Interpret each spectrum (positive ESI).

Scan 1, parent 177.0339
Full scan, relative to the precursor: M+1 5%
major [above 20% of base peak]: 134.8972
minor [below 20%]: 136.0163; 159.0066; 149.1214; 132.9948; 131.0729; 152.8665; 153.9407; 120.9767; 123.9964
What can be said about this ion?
Reads as inorganic or metal-containing ion. This scan alone may not settle the call. RT 411 s. CE 35.

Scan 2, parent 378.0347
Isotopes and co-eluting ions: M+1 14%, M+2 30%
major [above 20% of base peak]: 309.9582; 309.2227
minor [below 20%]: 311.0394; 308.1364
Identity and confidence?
Reads as inorganic or metal-containing ion. This scan alone may not settle the call. RT 412 s. CE 35.

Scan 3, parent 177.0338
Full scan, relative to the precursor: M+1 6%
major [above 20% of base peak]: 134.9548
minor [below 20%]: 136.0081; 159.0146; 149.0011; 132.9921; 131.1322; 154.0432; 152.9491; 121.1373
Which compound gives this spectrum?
Reads as inorganic or metal-containing ion. This scan alone may not settle the call. RT 413 s. CE 35.

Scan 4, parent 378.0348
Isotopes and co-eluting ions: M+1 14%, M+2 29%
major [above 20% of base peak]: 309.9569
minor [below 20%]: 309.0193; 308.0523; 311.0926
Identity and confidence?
Reads as inorganic or metal-containing ion. This scan alone may not settle the call. RT 414 s. CE 35.

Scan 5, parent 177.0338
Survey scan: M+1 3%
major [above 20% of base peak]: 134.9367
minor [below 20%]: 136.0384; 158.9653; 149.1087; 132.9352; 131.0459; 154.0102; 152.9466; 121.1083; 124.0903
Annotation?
Reads as inorganic or metal-containing ion. This scan alone may not settle the call. RT 415 s. CE 35.

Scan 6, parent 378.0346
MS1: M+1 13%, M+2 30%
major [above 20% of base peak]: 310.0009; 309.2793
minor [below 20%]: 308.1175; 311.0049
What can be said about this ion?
Reads as inorganic or metal-containing ion. This scan alone may not settle the call. RT 416 s. CE 35.

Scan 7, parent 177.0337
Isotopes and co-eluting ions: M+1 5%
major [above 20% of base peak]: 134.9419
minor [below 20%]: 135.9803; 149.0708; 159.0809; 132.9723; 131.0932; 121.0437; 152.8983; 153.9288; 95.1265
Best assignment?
Reads as inorganic or metal-containing ion. This scan alone may not settle the call. RT 416 s. CE 35.

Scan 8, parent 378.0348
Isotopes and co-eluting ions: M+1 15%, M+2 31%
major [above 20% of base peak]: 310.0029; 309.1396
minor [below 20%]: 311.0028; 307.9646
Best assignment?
Reads as inorganic or metal-containing ion. This scan alone may not settle the call. RT 417 s. CE 35.

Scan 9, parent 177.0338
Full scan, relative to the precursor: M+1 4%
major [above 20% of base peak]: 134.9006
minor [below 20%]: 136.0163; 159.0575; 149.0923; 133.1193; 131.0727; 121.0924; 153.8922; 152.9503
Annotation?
Reads as inorganic or metal-containing ion. This scan alone may not settle the call. RT 418 s. CE 35.

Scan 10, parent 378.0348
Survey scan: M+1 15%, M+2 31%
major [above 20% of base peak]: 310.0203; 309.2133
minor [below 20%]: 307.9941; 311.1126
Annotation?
Reads as inorganic or metal-containing ion. This scan alone may not settle the call. RT 419 s. CE 35.

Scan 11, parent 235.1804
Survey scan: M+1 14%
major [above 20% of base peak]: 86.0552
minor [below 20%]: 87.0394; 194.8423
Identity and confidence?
Tentative composition C14H23N2O+. Some main peaks are unassigned, so the spectrum may be mixed. RT 420 s. CE 35.

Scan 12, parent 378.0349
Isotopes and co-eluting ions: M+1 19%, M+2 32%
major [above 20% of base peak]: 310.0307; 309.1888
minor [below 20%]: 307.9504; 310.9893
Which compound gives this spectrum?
Reads as inorganic or metal-containing ion. This scan alone may not settle the call. RT 421 s. CE 35.

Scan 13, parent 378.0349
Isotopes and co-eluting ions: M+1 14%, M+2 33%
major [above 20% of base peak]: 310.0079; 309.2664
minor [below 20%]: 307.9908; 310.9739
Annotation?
Reads as inorganic or metal-containing ion. This scan alone may not settle the call. RT 425 s. CE 35.

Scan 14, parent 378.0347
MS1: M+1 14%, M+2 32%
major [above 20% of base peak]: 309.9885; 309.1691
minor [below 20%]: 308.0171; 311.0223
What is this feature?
Reads as inorganic or metal-containing ion. This scan alone may not settle the call. RT 427 s. CE 35.

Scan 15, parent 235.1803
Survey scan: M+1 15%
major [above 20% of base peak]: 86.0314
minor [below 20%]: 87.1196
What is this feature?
Tentative composition C14H23N2O+. Some main peaks are unassigned, so the spectrum may be mixed. RT 427 s. CE 35.

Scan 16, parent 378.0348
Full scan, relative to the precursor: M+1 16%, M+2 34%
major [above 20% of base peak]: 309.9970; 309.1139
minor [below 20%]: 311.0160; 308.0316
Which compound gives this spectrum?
Reads as inorganic or metal-containing ion. This scan alone may not settle the call. RT 429 s. CE 35.

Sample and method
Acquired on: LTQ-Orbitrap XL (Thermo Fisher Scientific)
This injection: blank or medium control
Data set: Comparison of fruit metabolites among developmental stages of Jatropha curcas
